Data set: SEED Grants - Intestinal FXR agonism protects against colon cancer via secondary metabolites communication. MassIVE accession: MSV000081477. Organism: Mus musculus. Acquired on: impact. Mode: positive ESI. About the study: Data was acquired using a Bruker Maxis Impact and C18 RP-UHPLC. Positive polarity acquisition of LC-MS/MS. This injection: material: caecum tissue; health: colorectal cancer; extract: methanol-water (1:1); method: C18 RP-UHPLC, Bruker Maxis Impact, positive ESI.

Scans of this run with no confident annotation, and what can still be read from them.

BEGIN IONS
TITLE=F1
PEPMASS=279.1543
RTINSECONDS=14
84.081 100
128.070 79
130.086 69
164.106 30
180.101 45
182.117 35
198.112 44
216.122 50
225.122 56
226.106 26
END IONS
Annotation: Likely formula C11H22N2O6 ([M+H]+, ion C11H23N2O6+).
Assigned peaks: 226.106 = C11H16NO4+ | 225.122 = C11H17N2O3+ | 216.122 = C10H18NO4+ | 198.112 = C10H16NO3+ | 182.117 = C10H16NO2+ | 180.101 = C10H14NO2+ | 164.106 = C10H14NO+ | 130.086 = C6H12NO2+ | 128.070 = C6H10NO2+ | 84.081 = C5H10N+
Possible structures for C11H22N2O6 [M+H]+ (probability): 0.39 NC(CCCCNCC(=O)C(O)C(O)CO)C(=O)O | 0.30 NC(CCCCNCC1(O)OCC(O)C1O)C(=O)O | 0.31 none of these

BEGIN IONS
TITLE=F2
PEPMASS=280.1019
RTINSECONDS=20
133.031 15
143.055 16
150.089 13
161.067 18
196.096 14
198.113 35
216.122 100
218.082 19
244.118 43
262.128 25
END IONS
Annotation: Best ion formula, uncertain: C10H18NO8+. This scan alone may not settle the call.

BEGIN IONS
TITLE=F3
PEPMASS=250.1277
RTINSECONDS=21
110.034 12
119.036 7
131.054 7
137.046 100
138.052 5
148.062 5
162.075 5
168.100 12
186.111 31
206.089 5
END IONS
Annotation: Best ion formula, uncertain: C10H20NO6+.

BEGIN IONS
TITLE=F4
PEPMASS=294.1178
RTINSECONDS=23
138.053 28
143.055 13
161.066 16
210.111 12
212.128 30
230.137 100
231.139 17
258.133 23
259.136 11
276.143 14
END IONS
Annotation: The ion is C11H20NO8+. This scan alone may not settle the call.

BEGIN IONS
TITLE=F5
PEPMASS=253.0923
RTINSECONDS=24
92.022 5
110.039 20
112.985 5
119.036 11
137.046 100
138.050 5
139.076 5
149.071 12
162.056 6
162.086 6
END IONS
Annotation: Likely formula C10H12N4O4 ([M+H]+, ion C10H13N4O4+).
Assigned peaks: 149.071 = C8H9N2O+ | 137.046 = C5H5N4O+
Possible structures for C10H12N4O4 [M+H]+ (probability): 0.28 Deoxyinosine, O=c1[nH]cnc2c1ncn2C1CC(O)C(CO)O1 | 0.12 O=c1[nH]cnc2c1ncn2C1OC(CO)CC1O | 0.07 O=c1[nH]cnc2c1ncn2C1COC(CO)C1O | 0.03 O=c1[nH]cnc2c1cnn2C1OC(CO)CC1O | 0.50 none of these

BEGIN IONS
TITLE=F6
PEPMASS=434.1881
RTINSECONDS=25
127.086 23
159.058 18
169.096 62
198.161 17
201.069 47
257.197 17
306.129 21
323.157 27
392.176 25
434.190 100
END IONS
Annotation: Losses from the precursor: C2H2O to 392.176. No formula scored well. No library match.

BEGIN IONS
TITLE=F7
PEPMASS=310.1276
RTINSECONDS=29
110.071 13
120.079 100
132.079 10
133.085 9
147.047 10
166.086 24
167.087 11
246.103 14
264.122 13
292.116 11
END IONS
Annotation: Best ion formula, uncertain: C15H20NO6+.
Assigned peaks: 292.116 = C15H18NO5+ | 264.122 = C14H18NO4+ | 166.086 = C9H12NO2+ | 133.085 = C6H13O3+ | 120.079 = C8H10N+

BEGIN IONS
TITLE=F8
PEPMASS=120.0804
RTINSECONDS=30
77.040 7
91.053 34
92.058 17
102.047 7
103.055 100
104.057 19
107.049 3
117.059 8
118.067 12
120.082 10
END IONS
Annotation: The ion is C8H10N+. This scan alone may not settle the call.
Assigned peaks: 103.055 = C8H7+ | 91.053 = C7H7+
